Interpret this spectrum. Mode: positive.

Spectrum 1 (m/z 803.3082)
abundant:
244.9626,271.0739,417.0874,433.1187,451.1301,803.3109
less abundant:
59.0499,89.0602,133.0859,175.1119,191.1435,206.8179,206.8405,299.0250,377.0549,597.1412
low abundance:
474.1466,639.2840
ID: Low-mass fragments fit 133.0859 C6H13O3+, 89.0602 C4H9O2+, 59.0499 C3H7O+. Possible markers: 89.0602 (polyethylene glycol unit). Eluted at 69 s.

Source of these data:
Source: Homo sapiens
Acquired on: Q-Exactive HF
Study design: Metabolomic and lipidomic profiling of samples from people taking part in intensive mindfulness training retreats. Samples were collected before and after the training to look for molecular changes linked to mindfulness.
Time: after training
Treatment: after mindfulness training
Dataset: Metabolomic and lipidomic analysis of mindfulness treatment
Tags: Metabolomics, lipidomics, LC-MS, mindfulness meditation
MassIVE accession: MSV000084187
